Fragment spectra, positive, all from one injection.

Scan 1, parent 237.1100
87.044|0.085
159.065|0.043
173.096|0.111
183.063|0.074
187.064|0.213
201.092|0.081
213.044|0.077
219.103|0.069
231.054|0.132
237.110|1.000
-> The ion is C11H18NaO4+. Another ion of the same compound would help confirm this. RT = 2.2 min

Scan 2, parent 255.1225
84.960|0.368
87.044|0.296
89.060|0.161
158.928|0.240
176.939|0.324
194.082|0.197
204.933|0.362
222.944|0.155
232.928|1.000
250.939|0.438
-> Reads as inorganic or metal-containing ion. Confidence 0.80. RT = 2.3 min

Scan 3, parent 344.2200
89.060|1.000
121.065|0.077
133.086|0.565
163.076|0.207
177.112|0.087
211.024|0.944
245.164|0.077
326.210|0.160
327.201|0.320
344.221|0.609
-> Neutral losses: H2O to 326.210. By mass alone: 89.060 C4H9O2+. Possible markers: 89.060 (polyethylene glycol unit). No formula scored well. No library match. RT = 2.3 min

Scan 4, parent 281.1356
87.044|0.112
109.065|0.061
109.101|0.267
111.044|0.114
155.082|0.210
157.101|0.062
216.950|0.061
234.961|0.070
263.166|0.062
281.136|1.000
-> Ion C13H22NaO5+, likely [M+Na]+ of C13H22O5; structure open. This scan alone may not settle the call. Confidence 0.70. RT = 2.3 min.
Peak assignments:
  m/z 87.044 C4H7O2+
  m/z 109.065 C7H9O+
  m/z 109.101 C8H13+
  m/z 111.044 C6H7O2+
  m/z 157.101 C12H13+
  m/z 281.136 C13H22NaO5+ precursor

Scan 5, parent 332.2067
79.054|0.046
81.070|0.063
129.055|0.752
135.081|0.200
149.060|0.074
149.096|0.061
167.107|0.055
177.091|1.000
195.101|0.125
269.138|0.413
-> Candidate ion formulas, none certain: C16H30NO6+, score 0.76. If C16H30NO6+: peaks explained: 269.138 C14H21O5+, 177.091 C11H13O2+, 167.107 C10H15O2+, 149.096 C10H13O+, 149.060 C9H9O2+, 135.081 C9H11O+, 129.055 C6H9O3+, 81.070 C6H9+, 79.054 C6H7+. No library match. RT = 2.3 min

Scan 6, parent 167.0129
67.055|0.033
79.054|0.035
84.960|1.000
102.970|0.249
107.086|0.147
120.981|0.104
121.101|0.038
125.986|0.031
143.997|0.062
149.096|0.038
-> Reads as inorganic or metal-containing ion. Confidence 0.80. RT = 2.3 min

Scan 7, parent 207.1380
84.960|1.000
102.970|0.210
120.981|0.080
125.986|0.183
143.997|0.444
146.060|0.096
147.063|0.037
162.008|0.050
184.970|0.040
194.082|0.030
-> The ion is C13H19O2+. This scan alone may not settle the call. Much of the strong signal is not assigned to this ion. RT = 2.3 min

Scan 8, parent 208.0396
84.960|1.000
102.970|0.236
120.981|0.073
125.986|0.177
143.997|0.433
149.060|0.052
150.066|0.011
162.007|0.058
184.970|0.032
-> Likely calcium adduct ion: CaC7H10N3O2+. Confidence 0.80. RT = 2.3 min

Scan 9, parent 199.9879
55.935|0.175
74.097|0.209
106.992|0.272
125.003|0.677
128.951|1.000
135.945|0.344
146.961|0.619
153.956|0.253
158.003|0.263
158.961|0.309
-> Likely iron adduct ion: FeC5H8N2O3+. Confidence 0.95. RT = 2.4 min

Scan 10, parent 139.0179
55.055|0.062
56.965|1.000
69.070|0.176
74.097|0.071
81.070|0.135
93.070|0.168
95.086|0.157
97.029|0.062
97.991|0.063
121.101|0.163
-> Likely calcium adduct ion: CaC4H7N2O+. Confidence 0.79. RT = 2.4 min

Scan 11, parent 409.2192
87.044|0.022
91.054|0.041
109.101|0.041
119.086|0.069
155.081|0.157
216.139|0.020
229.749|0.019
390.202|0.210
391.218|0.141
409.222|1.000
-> Ion C20H34NaO7+, likely [M+Na]+ of C20H34O7; structure open. This scan alone may not settle the call. Confidence 0.80. RT = 2.4 min.
Peak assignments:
  m/z 87.044 C4H7O2+
  m/z 91.054 C7H7+
  m/z 109.101 C8H13+
  m/z 119.086 C9H11+
  m/z 409.222 C20H34NaO7+ precursor

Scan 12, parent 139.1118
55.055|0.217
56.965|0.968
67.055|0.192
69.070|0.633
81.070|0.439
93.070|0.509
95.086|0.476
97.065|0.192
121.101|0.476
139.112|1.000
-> The ion is C9H15O+. Confidence 1.00. RT = 2.4 min.
Peak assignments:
  m/z 55.055 C4H7+ loss of C5H8O
  m/z 67.055 C5H7+ loss of C4H8O
  m/z 69.070 C5H9+ loss of C4H6O
  m/z 81.070 C6H9+ loss of C3H6O
  m/z 93.070 C7H9+ loss of C2H6O
  m/z 95.086 C7H11+ loss of C2H4O
  m/z 97.065 C6H9O+ loss of C3H6
  m/z 121.101 C9H13+ loss of H2O
  m/z 139.112 C9H15O+ precursor
Structure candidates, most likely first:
  Trans,cis-2,6-Nonadienal, CCC=CCCC=CC=O as [M+H]+, p=0.10
  4-Hydroxynonenal, CCCCCC(O)C=CC=O as [M+H-H2O]+, p=0.05
  2-prop-2-enylcyclohexan-1-one, C=CCC1CCCCC1=O as [M+H]+, p=0.03
  not listed, p=0.82

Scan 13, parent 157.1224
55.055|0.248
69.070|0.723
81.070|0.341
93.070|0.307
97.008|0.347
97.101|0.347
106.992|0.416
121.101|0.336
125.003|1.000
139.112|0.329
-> The ion is C9H17O2+. Confidence 1.00. RT = 2.4 min.
Peak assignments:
  m/z 55.055 C4H7+
  m/z 69.070 C5H9+ loss of C4H8O2
  m/z 81.070 C6H9+ loss of C3H8O2
  m/z 93.070 C7H9+ loss of C2H8O2
  m/z 97.101 C7H13+ loss of C2H4O2
  m/z 121.101 C9H13+ loss of 2 H2O
  m/z 139.112 C9H15O+ loss of H2O

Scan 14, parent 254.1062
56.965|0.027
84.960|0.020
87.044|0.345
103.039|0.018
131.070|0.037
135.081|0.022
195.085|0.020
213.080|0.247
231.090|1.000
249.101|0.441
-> Reads as metal adduct ion. Confidence 0.59. RT = 2.4 min

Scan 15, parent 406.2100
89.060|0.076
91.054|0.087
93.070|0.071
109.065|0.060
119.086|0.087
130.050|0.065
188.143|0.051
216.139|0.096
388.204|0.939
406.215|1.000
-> By mass alone: 130.050 C5H8NO3+, 119.086 C9H11+, 93.070 C7H9+, 91.054 C7H7+, 89.060 C4H9O2+. No formula scored well. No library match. RT = 2.4 min

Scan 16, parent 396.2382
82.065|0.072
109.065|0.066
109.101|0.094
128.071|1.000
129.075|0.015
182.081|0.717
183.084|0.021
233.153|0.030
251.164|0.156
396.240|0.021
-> The ion is C21H34NO6+. This scan alone may not settle the call. Confidence 0.92. RT = 2.4 min.
Peak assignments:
  m/z 109.065 C7H9O+
  m/z 109.101 C8H13+
  m/z 182.081 C9H12NO3+
  m/z 251.164 C15H23O3+
  m/z 396.240 C21H34NO6+ precursor

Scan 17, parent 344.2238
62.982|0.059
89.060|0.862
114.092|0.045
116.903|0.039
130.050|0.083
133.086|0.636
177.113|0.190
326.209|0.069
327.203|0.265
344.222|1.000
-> Ion formula probably C21H30NO3+. This scan alone may not settle the call. Confidence 0.74. RT = 2.4 min.
Peak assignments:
  m/z 114.092 C6H12NO+
  m/z 130.050 C5H8NO3+
  m/z 344.222 C21H30NO3+ precursor

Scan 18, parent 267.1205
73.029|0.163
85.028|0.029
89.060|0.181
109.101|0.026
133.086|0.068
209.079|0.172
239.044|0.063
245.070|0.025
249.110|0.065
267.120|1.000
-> Ion formula probably C12H20NaO5+. This scan alone may not settle the call. Confidence 0.84. RT = 2.5 min.
Peak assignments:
  m/z 73.029 C3H5O2+
  m/z 85.028 C4H5O2+
  m/z 89.060 C4H9O2+
  m/z 109.101 C8H13+
  m/z 133.086 C6H13O3+
  m/z 209.079 C9H14NaO4+ loss of C3H6O
  m/z 249.110 C12H18NaO4+ loss of H2O
  m/z 267.120 C12H20NaO5+ precursor

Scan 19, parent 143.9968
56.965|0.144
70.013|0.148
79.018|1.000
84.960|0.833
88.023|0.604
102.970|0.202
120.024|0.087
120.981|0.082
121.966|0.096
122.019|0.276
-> By mass alone: 79.018 C5H3O+. No formula scored well. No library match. RT = 2.5 min

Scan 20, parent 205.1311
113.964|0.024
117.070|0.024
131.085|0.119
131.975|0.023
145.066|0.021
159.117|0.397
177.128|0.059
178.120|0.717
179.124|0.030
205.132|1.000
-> Ion formula probably C10H18N2NaO+. Confidence 0.73. RT = 2.5 min.
Peak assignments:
  m/z 131.085 C10H11+ loss of H7N2NaO
  m/z 178.120 C9H17NNaO+ loss of HCN
  m/z 205.132 C10H18N2NaO+ precursor

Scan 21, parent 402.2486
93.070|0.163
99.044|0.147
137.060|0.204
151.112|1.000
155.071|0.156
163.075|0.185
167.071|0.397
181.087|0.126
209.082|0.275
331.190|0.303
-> Ion formula probably C20H36NO7+. Confidence 0.83. RT = 2.5 min.
Peak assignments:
  m/z 93.070 C7H9+
  m/z 99.044 C5H7O2+
  m/z 137.060 C8H9O2+
  m/z 151.112 C10H15O+
  m/z 155.071 C8H11O3+
  m/z 163.075 C10H11O2+
  m/z 167.071 C9H11O3+
  m/z 181.087 C10H13O3+
  m/z 209.082 C11H13O4+
  m/z 331.190 C20H27O4+ loss of H9NO3

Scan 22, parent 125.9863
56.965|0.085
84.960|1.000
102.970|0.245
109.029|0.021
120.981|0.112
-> Likely calcium adduct ion: CaC3H4NO2+. Confidence 0.65. RT = 2.5 min

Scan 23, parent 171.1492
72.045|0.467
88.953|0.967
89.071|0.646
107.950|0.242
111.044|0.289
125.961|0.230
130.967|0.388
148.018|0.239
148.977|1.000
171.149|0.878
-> The ion is C9H19N2O+. This scan alone may not settle the call. Much of the strong signal is not assigned to this ion. RT = 2.5 min

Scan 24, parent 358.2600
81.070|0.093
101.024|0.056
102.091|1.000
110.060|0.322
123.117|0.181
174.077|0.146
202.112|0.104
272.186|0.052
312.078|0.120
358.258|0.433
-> Ion formula probably C19H36NO5+. Confidence 0.83. RT = 2.5 min.
Peak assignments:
  m/z 81.070 C6H9+
  m/z 101.024 C4H5O3+
  m/z 102.091 C5H12NO+
  m/z 110.060 C6H8NO+
  m/z 123.117 C9H15+
  m/z 174.077 C7H12NO4+
  m/z 272.186 C14H26NO4+ loss of C5H10O
  m/z 358.258 C19H36NO5+ precursor
Structure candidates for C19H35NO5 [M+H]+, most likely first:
  CC(C)(CCCC(=O)O)CC(O)CC(C)(C)C(=O)ON1CCCCC1, p=0.12
  CCC(CC)(C(=O)OC)C(=O)OCCN1C(C)(C)CC(O)CC1(C)C, p=0.03
  not listed, p=0.85

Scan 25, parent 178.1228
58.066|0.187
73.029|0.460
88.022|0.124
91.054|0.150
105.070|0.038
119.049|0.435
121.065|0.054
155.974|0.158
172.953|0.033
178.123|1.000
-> The ion is C11H16NO+. Confidence 1.00. RT = 2.6 min.
Peak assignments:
  m/z 58.066 C3H8N+
  m/z 91.054 C7H7+ loss of C4H9NO
  m/z 105.070 C8H9+ loss of C3H7NO
  m/z 119.049 C8H7O+ loss of C3H9N
  m/z 121.065 C8H9O+ loss of C3H7N
  m/z 178.123 C11H16NO+ precursor
Structure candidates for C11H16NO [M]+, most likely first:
  trimethyl(phenacyl)azanium, C[N+](C)(C)CC(=O)c1ccccc1, p=0.40
  (2-formylphenyl)methyl-trimethylazanium, C[N+](C)(C)Cc1ccccc1C=O, p=0.14
  (3-formylphenyl)methyl-trimethylazanium, C[N+](C)(C)Cc1cccc(C=O)c1, p=0.10
  (4-formylphenyl)methyl-trimethylazanium, C[N+](C)(C)Cc1ccc(C=O)cc1, p=0.03
  not listed, p=0.33

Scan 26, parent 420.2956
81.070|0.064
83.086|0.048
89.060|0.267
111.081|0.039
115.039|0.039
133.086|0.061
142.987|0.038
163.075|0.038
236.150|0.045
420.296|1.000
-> Candidate ion formulas, none certain: C21H42NO7+, score 0.64. If C21H42NO7+: assigned ions: 236.150 C10H22NO5+, 163.075 C10H11O2+, 133.086 C6H13O3+, 115.039 C5H7O3+, 111.081 C7H11O+, 89.060 C4H9O2+, 83.086 C6H11+, 81.070 C6H9+. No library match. RT = 2.6 min

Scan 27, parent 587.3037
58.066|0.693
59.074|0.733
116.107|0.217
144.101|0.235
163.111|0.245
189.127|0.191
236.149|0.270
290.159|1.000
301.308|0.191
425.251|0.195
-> The ion is C27H48NaO12+. Another ion of the same compound would help confirm this. RT = 2.6 min

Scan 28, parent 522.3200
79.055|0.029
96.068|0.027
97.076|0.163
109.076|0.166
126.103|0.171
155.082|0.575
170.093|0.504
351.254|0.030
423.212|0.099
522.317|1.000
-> By mass alone: 109.076 C6H9N2+, 97.076 C5H9N2+. No formula scored well. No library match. RT = 2.6 min

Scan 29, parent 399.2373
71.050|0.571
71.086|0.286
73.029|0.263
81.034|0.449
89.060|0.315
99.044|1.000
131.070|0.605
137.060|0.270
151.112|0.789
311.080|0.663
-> Ion C21H35O7+, likely [M+H]+ of C21H34O7; structure open. This scan alone may not settle the call. Confidence 0.74. RT = 2.6 min.
Peak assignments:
  m/z 71.050 C4H7O+
  m/z 71.086 C5H11+
  m/z 73.029 C3H5O2+
  m/z 81.034 C5H5O+
  m/z 89.060 C4H9O2+
  m/z 99.044 C5H7O2+
  m/z 131.070 C6H11O3+
  m/z 137.060 C8H9O2+
  m/z 151.112 C10H15O+

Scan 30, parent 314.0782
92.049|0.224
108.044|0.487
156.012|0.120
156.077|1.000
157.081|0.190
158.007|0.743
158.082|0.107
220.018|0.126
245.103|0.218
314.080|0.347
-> By mass alone: 158.082 C7H12NO3+, 92.049 C6H6N+. No formula scored well. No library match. RT = 2.6 min

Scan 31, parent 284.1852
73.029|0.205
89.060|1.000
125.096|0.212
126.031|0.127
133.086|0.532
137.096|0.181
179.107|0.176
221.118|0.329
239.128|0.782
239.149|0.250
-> Ion formula probably C15H26NO4+. Confidence 0.78. RT = 2.6 min.
Peak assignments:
  m/z 73.029 C3H5O2+
  m/z 125.096 C8H13O+
  m/z 126.031 C6H6O3+•
  m/z 137.096 C9H13O+
  m/z 179.107 C11H15O2+
  m/z 221.118 C13H17O3+ loss of C2H9NO
  m/z 239.128 C13H19O4+ loss of C2H7N

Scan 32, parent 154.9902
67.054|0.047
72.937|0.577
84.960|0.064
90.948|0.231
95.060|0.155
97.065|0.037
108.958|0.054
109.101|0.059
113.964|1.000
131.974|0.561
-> Reads as inorganic or metal-containing ion. Confidence 0.80. RT = 2.6 min

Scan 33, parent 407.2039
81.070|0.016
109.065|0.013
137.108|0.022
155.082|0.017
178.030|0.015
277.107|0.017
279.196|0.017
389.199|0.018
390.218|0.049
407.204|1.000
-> Ion formula probably C20H32NaO7+. This scan alone may not settle the call. RT = 2.7 min

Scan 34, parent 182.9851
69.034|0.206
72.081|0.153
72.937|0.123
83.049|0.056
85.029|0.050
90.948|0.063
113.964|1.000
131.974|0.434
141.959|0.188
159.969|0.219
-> Reads as inorganic or metal-containing ion. Confidence 0.80. RT = 2.7 min

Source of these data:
Source given for the study: environmental samples
Acquired on: Q Exactive
Preparation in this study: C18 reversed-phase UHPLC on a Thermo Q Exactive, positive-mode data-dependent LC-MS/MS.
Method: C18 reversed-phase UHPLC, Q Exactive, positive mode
Study: EMP 500 Metabolomics
Keywords: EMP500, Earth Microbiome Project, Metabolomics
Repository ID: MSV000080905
